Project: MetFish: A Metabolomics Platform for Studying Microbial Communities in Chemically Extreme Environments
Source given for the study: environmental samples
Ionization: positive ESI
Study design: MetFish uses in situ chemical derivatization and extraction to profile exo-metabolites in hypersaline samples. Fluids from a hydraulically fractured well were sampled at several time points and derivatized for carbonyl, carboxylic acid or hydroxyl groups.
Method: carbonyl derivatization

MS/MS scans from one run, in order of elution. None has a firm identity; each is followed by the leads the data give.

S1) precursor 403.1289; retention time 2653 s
strong (>30%): 359.079 403.129 [precursor]
medium (5-30%): 202.068 [C12H12NS+] 203.077 214.068 [C13H12NS+] 327.107 358.071 [C22H16NS2+ loss of C2H7N] 360.085 370.149 388.106
weak (<5%): 295.135
Annotation: Ion formula probably C24H23N2S2+. (p = 0.59)

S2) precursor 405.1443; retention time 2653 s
strong (>30%): 202.068 [C12H12NS+] 203.076
medium (5-30%): 188.053 [C11H10NS+] 405.145 [precursor]
weak (<5%): 204.079
Annotation: Ion formula probably C24H25N2S2+. (p = 0.86)

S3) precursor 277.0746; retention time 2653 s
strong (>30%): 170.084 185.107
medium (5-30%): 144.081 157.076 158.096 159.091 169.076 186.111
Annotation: Likely calcium adduct ion: CaC14H13N4+. (p = 0.53)

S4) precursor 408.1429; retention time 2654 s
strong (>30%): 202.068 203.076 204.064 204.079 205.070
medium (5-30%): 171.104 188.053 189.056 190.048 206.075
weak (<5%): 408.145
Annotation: Candidate ion formulas, none certain: C15H26N3O8S+, score 0.09.

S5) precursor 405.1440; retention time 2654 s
strong (>30%): 202.068 [C12H12NS+] 203.076
medium (5-30%): 188.053 [C11H10NS+] 204.079 405.145 [precursor]
Annotation: Ion formula probably C24H25N2S2+. (p = 0.86)

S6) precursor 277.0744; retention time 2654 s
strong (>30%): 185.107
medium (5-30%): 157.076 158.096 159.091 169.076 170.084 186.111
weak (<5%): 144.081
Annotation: Likely calcium adduct ion: CaC14H13N4+. (p = 0.53)

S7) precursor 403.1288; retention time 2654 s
strong (>30%): 359.079 403.129 [precursor]
medium (5-30%): 202.068 [C12H12NS+] 214.068 327.107 358.071 [C22H16NS2+ loss of C2H7N] 360.085 370.149 388.106
weak (<5%): 200.053 [C12H10NS+] 203.076 295.136 326.100 [C22H16NS+ loss of C2H7NS]
Annotation: Ion formula probably C24H23N2S2+. (p = 0.59)

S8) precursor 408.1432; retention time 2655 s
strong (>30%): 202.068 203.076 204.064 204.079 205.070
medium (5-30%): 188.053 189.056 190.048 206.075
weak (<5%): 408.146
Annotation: Candidate ion formulas, none certain: C15H26N3O8S+, score 0.09.

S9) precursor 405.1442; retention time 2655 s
strong (>30%): 202.068 [C12H12NS+] 203.076
medium (5-30%): 188.053 [C11H10NS+] 405.145 [precursor]
weak (<5%): 204.080
Annotation: Ion formula probably C24H25N2S2+. (p = 0.86)

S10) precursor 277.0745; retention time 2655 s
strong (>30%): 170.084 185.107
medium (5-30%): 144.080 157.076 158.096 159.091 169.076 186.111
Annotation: Likely calcium adduct ion: CaC14H13N4+. (p = 0.53)

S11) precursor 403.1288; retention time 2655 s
strong (>30%): 359.079 403.130 [precursor]
medium (5-30%): 202.069 [C12H12NS+] 214.068 [C13H12NS+] 327.107 358.072 [C22H16NS2+ loss of C2H7N] 360.085 370.150 388.106
weak (<5%): 203.077
Annotation: Ion formula probably C24H23N2S2+. (p = 0.59)

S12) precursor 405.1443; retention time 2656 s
strong (>30%): 202.068 [C12H12NS+] 203.076
medium (5-30%): 188.053 [C11H10NS+] 204.079 405.146 [precursor]
Annotation: Ion formula probably C24H25N2S2+. (p = 0.86)

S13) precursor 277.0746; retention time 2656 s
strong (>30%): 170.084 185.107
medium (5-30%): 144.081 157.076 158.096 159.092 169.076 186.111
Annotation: Likely calcium adduct ion: CaC14H13N4+. (p = 0.53)

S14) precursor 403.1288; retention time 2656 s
strong (>30%): 359.079 403.130 [precursor]
medium (5-30%): 200.053 [C12H10NS+] 202.069 [C12H12NS+] 214.068 [C13H12NS+] 327.107 358.071 [C22H16NS2+ loss of C2H7N] 360.085 370.149 388.106
weak (<5%): 203.077
Annotation: Ion formula probably C24H23N2S2+. (p = 0.59)

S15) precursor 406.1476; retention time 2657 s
strong (>30%): 202.068 [C12H12NS+] 203.076 [C9H15O3S+]
medium (5-30%): 188.053 [C11H10NS+] 204.080
weak (<5%): 406.150 [precursor]
Annotation: Tentatively CC#CC(CC(=O)O)c1ccc(OCc2sc(-c3ccc(C)cc3)nc2C)cc1 or a related isomer (C24H23NO3S, [M+H]+). (p = 0.51).
Possible structures for C24H23NO3S [M+H]+ (probability): CC#CC(CC(=O)O)c1ccc(OCc2sc(-c3ccc(C)cc3)nc2C)cc1 17%; CC#CC(CC(=O)O)c1ccc(OCc2cccc(-c3c(C)nsc3C)c2)cc1 (in silico) 5%; Cc1ccc(-c2nc(C)c(COc3ccc4c(c3)CCC43CC3C(=O)O)s2)cc1 3%; other 75%
